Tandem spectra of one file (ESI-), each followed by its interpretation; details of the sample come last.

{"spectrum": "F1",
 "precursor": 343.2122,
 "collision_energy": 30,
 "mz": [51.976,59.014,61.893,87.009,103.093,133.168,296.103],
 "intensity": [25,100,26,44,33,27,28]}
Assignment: Tentative composition C18H31O6-. The spectrum may be mixed. tR 135 s.
Annotated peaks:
- 87.009 = C3H3O3-
- 59.014 = C2H3O2-

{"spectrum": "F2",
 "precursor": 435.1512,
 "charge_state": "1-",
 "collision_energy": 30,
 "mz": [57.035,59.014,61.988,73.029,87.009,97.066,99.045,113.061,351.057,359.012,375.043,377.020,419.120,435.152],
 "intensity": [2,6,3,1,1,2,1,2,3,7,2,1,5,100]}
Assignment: No confident formula. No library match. tR 136 s.

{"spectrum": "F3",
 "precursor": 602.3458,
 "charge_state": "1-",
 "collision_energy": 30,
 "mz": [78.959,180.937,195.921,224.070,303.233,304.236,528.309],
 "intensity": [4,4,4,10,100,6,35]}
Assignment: Tentative composition C30H53NO9P-. tR 136 s.
Annotated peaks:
- 528.309 = C27H47NO7P-
- 303.233 = C20H31O2-
- 224.070 = C7H15NO5P-
- 78.959 = O3P-

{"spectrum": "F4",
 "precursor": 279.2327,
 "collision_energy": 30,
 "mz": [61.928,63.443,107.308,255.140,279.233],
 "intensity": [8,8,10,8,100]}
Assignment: Tentative composition C18H31O2-. Another ion of the same compound would help confirm this. tR 136 s.

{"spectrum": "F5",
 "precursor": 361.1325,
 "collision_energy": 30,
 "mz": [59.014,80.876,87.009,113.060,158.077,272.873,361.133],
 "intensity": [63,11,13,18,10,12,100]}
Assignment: Candidate ion formulas, none certain: C16H25O7S- (73% of fragment height). The first would be C16H26O7S as [M-H]-. If C16H25O7S-: fragments: 113.060 C6H9O2-, 87.009 C3H3O3-, 59.014 C2H3O2-. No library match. The spectrum may be mixed. tR 136 s.

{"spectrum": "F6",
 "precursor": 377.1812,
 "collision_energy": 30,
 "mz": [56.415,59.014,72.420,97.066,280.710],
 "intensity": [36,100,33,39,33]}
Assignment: Composition C17H29O9-; not identified further. The spectrum may be mixed. tR 137 s.
Annotated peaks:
- 97.066 = C6H9O-
- 59.014 = C2H3O2-

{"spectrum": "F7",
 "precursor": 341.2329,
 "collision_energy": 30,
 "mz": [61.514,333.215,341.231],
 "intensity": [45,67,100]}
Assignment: Composition C19H33O5-; not identified further. A better scan would help confirm this. Much of the strong signal is not assigned to this ion. The spectrum may be mixed. tR 137 s.

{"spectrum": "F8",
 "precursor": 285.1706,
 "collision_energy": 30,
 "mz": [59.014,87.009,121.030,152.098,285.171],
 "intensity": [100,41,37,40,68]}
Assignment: Tentative composition C15H25O5-. The spectrum may be mixed. tR 137 s.
Annotated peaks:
- 285.171 = C15H25O5- (precursor)
- 121.030 = C7H5O2-
- 87.009 = C3H3O3-
- 59.014 = C2H3O2-

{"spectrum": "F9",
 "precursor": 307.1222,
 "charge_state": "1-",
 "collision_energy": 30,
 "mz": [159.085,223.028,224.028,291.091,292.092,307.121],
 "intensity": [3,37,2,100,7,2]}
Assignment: Candidate ion formulas, none certain: C13H23O6S- (82% of fragment height). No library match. tR 137 s.

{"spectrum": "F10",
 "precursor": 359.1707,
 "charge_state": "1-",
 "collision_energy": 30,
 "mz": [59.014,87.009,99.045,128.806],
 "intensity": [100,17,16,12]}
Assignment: Composition C17H27O8-; not identified further. tR 137 s.
Annotated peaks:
- 99.045 = C5H7O2-
- 87.009 = C3H3O3-
- 59.014 = C2H3O2-

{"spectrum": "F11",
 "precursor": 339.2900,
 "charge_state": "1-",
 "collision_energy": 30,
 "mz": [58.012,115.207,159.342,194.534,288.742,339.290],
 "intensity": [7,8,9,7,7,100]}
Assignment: Tentative composition C21H39O3-. A better scan would help confirm this. tR 138 s.

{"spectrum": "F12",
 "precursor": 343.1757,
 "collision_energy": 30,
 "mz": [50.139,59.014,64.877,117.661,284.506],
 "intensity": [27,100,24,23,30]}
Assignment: Composition C17H27O7-; not identified further. A better scan would help confirm this. The spectrum may be mixed. tR 138 s.

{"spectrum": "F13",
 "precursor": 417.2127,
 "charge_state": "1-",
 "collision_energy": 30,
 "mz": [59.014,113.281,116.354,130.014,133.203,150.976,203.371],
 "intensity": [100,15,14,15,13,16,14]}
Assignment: Composition C20H33O9-; not identified further. A better scan would help confirm this. tR 138 s.
Annotated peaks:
- 59.014 = C2H3O2-

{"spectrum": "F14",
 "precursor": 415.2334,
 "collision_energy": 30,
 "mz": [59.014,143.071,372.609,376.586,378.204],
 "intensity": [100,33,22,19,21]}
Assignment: Tentative composition C21H35O8-. The spectrum may be mixed. tR 138 s.
Annotated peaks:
- 378.204 = C21H30O6-•
- 143.071 = C7H11O3-
- 59.014 = C2H3O2-

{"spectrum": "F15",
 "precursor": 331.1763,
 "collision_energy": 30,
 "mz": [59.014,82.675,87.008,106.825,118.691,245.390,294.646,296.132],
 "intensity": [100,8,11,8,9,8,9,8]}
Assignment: Composition C16H27O7-; not identified further. A better scan would help confirm this. The spectrum may be mixed. tR 138 s.
Annotated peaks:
- 87.008 = C3H3O3-
- 59.014 = C2H3O2-

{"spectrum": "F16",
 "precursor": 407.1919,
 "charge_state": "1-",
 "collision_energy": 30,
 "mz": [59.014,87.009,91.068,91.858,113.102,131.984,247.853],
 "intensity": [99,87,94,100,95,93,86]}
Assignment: Composition C18H31O10-; not identified further. A better scan would help confirm this. Much of the strong signal is not assigned to this ion. tR 138 s.

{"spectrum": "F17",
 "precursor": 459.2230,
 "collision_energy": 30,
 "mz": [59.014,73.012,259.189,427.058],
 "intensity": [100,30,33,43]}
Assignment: Tentative composition C22H35O10-. A better scan would help confirm this. The spectrum may be mixed. tR 138 s.

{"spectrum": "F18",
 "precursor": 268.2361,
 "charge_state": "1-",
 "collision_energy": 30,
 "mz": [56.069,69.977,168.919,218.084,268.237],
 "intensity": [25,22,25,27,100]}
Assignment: Tentative composition C17H31O2-. What was isolated is the M+1 isotope of that ion. tR 138 s.

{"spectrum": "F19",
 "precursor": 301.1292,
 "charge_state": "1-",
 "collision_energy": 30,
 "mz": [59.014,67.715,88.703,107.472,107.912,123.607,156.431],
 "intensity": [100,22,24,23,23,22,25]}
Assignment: Composition C14H21O7-; not identified further. A better scan would help confirm this. The spectrum may be mixed. tR 139 s.

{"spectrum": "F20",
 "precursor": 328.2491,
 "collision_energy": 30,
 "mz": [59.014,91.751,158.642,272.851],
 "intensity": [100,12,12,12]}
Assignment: Tentative composition C18H34NO4-. A better scan would help confirm this. tR 139 s.
Annotated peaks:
- 59.014 = C2H3O2-

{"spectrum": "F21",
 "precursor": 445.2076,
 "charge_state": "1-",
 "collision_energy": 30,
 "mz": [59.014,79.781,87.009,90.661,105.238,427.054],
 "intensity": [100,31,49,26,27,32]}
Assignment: Tentative composition C21H33O10-. A better scan would help confirm this. The spectrum may be mixed. tR 139 s.
Annotated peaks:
- 87.009 = C3H3O3-
- 59.014 = C2H3O2-

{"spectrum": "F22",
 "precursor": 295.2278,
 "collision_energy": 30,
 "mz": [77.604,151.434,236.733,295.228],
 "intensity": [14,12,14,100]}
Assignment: Tentative composition C18H31O3-. A better scan would help confirm this. The spectrum may be mixed. tR 139 s.

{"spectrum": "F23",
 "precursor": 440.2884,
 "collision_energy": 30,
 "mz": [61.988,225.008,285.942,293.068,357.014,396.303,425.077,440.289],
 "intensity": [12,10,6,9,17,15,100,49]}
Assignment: Composition C28H39O4-; not identified further. What was isolated is the M+1 isotope of that ion. tR 140 s.

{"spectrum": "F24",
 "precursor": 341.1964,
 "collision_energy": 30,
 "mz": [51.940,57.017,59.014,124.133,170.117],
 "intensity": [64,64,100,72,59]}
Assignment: Tentative composition C18H29O6-. Much of the strong signal is not assigned to this ion. The spectrum may be mixed. tR 140 s.

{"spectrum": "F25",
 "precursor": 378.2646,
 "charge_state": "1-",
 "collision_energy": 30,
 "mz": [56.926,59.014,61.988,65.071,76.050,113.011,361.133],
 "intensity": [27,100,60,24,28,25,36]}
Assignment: Tentative composition C22H36NO4-. A better scan would help confirm this. tR 141 s.
Annotated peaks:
- 59.014 = C2H3O2-

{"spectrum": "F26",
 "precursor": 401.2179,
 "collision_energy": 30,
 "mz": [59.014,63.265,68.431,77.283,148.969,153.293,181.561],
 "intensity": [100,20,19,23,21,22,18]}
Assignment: Composition C20H33O8-; not identified further. A better scan would help confirm this. Much of the strong signal is not assigned to this ion. The spectrum may be mixed. tR 141 s.

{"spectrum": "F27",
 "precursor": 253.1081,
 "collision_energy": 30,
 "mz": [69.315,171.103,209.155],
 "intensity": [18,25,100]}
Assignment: Tentative composition C13H17O5-. Another ion of the same compound would help confirm this. The spectrum may be mixed. tR 141 s.

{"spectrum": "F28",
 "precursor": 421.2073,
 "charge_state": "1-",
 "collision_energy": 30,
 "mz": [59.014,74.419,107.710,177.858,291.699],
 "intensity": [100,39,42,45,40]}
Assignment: Tentative composition C19H33O10-. Much of the strong signal is not assigned to this ion. The spectrum may be mixed. tR 141 s.

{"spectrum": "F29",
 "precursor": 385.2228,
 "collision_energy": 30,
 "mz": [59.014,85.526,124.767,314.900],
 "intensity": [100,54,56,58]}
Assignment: Tentative composition C20H33O7-. A better scan would help confirm this. Much of the strong signal is not assigned to this ion. The spectrum may be mixed. tR 141 s.

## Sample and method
Organism: Caenorhabditis elegans
Instrument: Thermo Orbitrap ID-X Tribrid
Time: day 1 adult
Material: whole worms (day 1 adults)
Genotype: osm-8(dr170) mutant
Method: negative mode lipidomics, C18
Medium: NGM plates with OP50, 51 mM NaCl
This injection: sample source: C.Elegans tissue
Data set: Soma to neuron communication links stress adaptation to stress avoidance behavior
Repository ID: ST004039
